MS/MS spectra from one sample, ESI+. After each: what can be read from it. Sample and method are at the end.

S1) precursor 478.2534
Strong, above 50% of base peak: [214.107 [C10H16NO4+] 478.253 [C22H37N3NaO7+ precursor]]
Medium, 15-50%: [120.081 168.102 [C9H14NO2+] 365.169 [C16H26N2NaO6+ loss of C6H11NO]]
Weak, below 15%: [121.084 123.080 [C8H11O+] 132.102 [C6H14NO2+] 186.113 [C9H16NO3+] 215.111 216.102 [C13H14NO2+] 226.159 [C16H20N+] 244.097 [C14H14NO3+] 248.128 [C14H18NO3+] 251.137 [C11H20N2NaO3+] 256.097 [C15H14NO3+] 265.155 [C14H21N2O3+] 273.153 302.102 318.098 319.164 [C15H24N2NaO4+ loss of C7H13NO3] 359.161 [C19H23N2O5+ loss of C3H14NNaO2] 360.164 361.177 [C19H25N2O5+ loss of C3H12NNaO2] 364.221 [C17H31N3NaO4+ loss of C5H6O3] 366.172 387.170 461.229]
ID: C22H37N3NaO7+; most likely C22H37N3O7 as [M+Na]+. No structure assigned. Class: Carboxylic acids and derivatives. Another ion of the same compound would help confirm this. Retention 4.5 min.

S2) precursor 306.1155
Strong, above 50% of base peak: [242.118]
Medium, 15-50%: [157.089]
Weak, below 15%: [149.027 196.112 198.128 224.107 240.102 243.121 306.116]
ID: Formula candidates: C16H20NO3S+, score 0.88. The first would be C16H19NO3S as [M+H]+. If C16H20NO3S+: assigned ions: 242.118 C15H16NO2+, 240.102 C15H14NO2+, 198.128 C14H16N+, 196.112 C14H14N+, 149.027 C5H9O3S+. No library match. Retention 4.6 min.

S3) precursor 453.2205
Strong, above 50% of base peak: [453.221 [C20H34N2NaO8+ precursor]]
Medium, 15-50%: [340.137 [C14H23NNaO7+ loss of C6H11NO] 381.200 [C17H30N2NaO6+ loss of C3H4O2]]
Weak, below 15%: [120.081 123.080 136.076 150.058 166.086 [C9H12NO2+] 198.091 [C13H12NO+] 210.076 [C10H12NO4+] 216.102 229.154 242.081 249.196 250.105 260.091 267.168 [C12H24N2NaO3+ loss of C8H10O5] 268.116 290.118 291.120 294.132 [C13H21NNaO5+ loss of C7H13NO3] 322.127 [C14H21NNaO6+ loss of C6H13NO2] 335.194 336.123 341.140 382.203 407.218 435.192]
ID: Tentative composition C20H34N2NaO8+. Another ion of the same compound would help confirm this. Retention 4.6 min.

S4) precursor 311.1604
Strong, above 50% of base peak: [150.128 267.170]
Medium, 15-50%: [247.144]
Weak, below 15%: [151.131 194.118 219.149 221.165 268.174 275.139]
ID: Neutral losses: CO2 to 267.170, CH2O2 + H2O to 247.144. Formula candidates: C15H23N2O5+, score 0.86. The first would be C15H22N2O5 as [M+H]+. If C15H23N2O5+: assigned ions: 275.139 C15H19N2O3+, 267.170 C14H23N2O3+, 247.144 C14H19N2O2+, 221.165 C13H21N2O+, 150.128 C10H16N+. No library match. Retention 4.7 min.

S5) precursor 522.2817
Strong, above 50% of base peak: [136.076 [C8H10NO+] 228.123 [C11H18NO4+]]
Medium, 15-50%: [182.118 [C10H16NO2+] 260.092 [C14H14NO4+] 295.165 [C15H23N2O4+] 391.187 [C20H27N2O6+ loss of C6H13NO2]]
Weak, below 15%: [114.055 [C5H8NO2+] 120.081 121.065 [C8H9O+] 130.086 132.102 137.079 200.128 [C10H18NO3+] 229.126 232.097 [C13H14NO3+] 250.144 [C14H20NO3+] 278.139 [C15H20NO4+] 345.181 392.190 504.271]
ID: C26H40N3O8+; most likely C26H39N3O8 as [M+H]+. No structure assigned. Retention 4.7 min.

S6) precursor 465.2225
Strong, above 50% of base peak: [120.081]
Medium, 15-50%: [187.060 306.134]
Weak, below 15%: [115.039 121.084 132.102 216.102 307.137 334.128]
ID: Small ions: 115.039 C5H7O3+. No formula scored well. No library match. Retention 4.7 min.

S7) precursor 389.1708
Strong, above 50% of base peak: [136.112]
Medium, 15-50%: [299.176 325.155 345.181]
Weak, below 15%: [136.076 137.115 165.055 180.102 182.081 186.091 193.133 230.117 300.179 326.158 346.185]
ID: Neutral losses: CO2 to 345.181, CH2O2 + H2O to 325.155. Formula candidates: C20H25N2O6+, score 0.67. The first would be C20H24N2O6 as [M+H]+. If C20H25N2O6+: assigned ions: 345.181 C19H25N2O4+, 325.155 C19H21N2O3+, 299.176 C18H23N2O2+, 186.091 C12H12NO+, 182.081 C9H12NO3+, 165.055 C9H9O3+, 136.112 C9H14N+, 136.076 C8H10NO+. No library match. Retention 4.7 min.

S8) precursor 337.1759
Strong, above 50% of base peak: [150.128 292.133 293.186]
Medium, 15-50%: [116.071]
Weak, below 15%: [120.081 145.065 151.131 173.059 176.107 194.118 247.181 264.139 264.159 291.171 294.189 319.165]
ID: Neutral losses: CO2 to 293.186. Small ions: 150.128 C10H16N+, 116.071 C5H10NO2+. No formula scored well. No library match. Retention 4.7 min.

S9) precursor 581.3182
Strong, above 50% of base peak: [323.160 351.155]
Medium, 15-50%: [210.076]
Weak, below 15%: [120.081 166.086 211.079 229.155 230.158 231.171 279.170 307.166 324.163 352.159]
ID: Formula candidates: C28H45N4O9+, score 0.24. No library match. Retention 4.8 min.

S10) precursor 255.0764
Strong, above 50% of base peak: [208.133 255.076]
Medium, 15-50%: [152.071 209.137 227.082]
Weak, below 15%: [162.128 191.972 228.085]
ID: Ion formula C14H11N2O3+; adduct and structure open. This scan alone may not settle the call. Retention 4.8 min.

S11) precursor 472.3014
Strong, above 50% of base peak: [228.123 [C11H18NO4+]]
Medium, 15-50%: [182.118 [C10H16NO2+] 341.207 [C17H29N2O5+ loss of C6H13NO2] 428.266]
Weak, below 15%: [112.087 114.055 [C5H8NO2+] 132.102 [C6H14NO2+] 175.119 182.154 200.128 [C10H18NO3+] 210.112 212.091 226.159 [C16H20N+] 228.159 [C12H22NO3+] 229.127 245.186 [C12H25N2O3+] 295.202 296.176 313.154 325.176 328.175 342.211 368.233 379.223 [C20H31N2O5+ loss of C3H11NO2] 380.226 411.239 [C22H35O7+ loss of CH7N3] 429.269]
ID: C23H42N3O7+; most likely C23H41N3O7 as [M+H]+. No structure assigned. Class: Carboxylic acids and derivatives. Retention 4.8 min.

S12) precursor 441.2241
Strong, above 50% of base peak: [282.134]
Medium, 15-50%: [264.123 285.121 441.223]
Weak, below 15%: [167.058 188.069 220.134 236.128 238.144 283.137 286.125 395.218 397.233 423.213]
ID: Neutral losses: C8H13NO5 to 238.144. Formula candidates: C21H33N2O8+, score 0.64. The first would be C21H32N2O8 as [M+H]+. If C21H33N2O8+: fragments: 423.213 C21H31N2O7+, 282.134 C14H20NO5+, 264.123 C14H18NO4+, 238.144 C13H20NO3+, 236.128 C13H18NO3+. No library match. Retention 4.9 min.

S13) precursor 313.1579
Strong, above 50% of base peak: [136.112 [C9H14N+ loss of C6H11NO3S]]
Medium, 15-50%: [272.128 313.158 [C15H25N2O3S+ precursor]]
Weak, below 15%: [107.085 109.065 109.101 111.080 120.081 121.101 123.042 123.080 [C8H11O+ loss of C7H14N2O2S] 125.096 137.115 147.117 149.133 159.021 214.086 215.084 219.149 [C13H19N2O+ loss of C2H6O2S] 244.133 [C15H18NO2+ loss of H7NOS] 265.154 [C14H21N2O3+ loss of CH4S] 267.152 [C14H23N2OS+ loss of CH2O2] 268.133 273.131 277.216 296.128]
ID: Tentative composition C15H25N2O3S+. Retention 5.0 min.

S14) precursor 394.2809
Strong, above 50% of base peak: [394.282 [C20H36N5O3+ precursor]]
Weak, below 15%: [101.060 [C5H9O2+] 111.080 [C7H11O+] 112.087 [C5H10N3+] 113.060 [C6H9O2+] 120.081 123.080 [C8H11O+] 150.128 [C10H16N+] 175.119 [C6H15N4O2+] 192.175 [C13H22N+] 236.129 [C13H18NO3+ loss of C7H18N4] 237.207 [C13H25N4+ loss of C7H11NO3] 253.166 [C12H21N4O2+ loss of C8H15NO] 258.149 262.192 [C15H24N3O+ loss of C5H12N2O2] 274.123 281.198 [C14H25N4O2+ loss of C6H11NO] 286.144 314.222 [C19H28N3O+ loss of CH8N2O2] 334.249 [C19H32N3O2+ loss of CH4N2O] 335.233 [C19H31N2O3+ loss of CH5N3] 349.212 352.260 [C19H34N3O3+ loss of CH2N2] 353.149 353.218 360.228 377.256 [C20H33N4O3+ loss of NH3] 378.258]
ID: Tentative composition C20H36N5O3+. Retention 5.0 min.

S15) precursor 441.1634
Strong, above 50% of base peak: [284.090 [C14H15NNaO4+ loss of C7H11NO3] 397.174 [C20H26N2NaO5+ loss of CO2]]
Medium, 15-50%: [240.100 [C13H15NNaO2+] 285.121 [C14H18N2NaO3+ loss of C7H8O4] 398.177]
Weak, below 15%: [109.065 113.060 120.042 121.026 [C5H6NaO2+] 123.042 123.080 188.068 [C9H11NNaO2+] 229.071 238.084 238.144 241.103 250.105 264.123 266.079 [C14H13NNaO3+ loss of C7H13NO4] 282.134 [C14H20NO5+ loss of C7H6NNaO2] 285.095 286.124 294.132 301.153 369.179 397.147 441.164 [C21H26N2NaO7+ precursor]]
ID: Tentative composition C21H26N2NaO7+. Retention 5.0 min.

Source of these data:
Source: Bacillus sp. YR335
Mass spectrometer: Q Exactive
Study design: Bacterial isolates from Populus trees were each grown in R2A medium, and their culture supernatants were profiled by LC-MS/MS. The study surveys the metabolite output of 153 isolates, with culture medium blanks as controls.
Medium: R2A
Material: culture supernatant
Extract: methanol-water (1:1)
Method: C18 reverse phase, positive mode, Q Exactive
Strain: Bacillus sp. YR335
Title: Populus trees 153 microbial isolates
Accession: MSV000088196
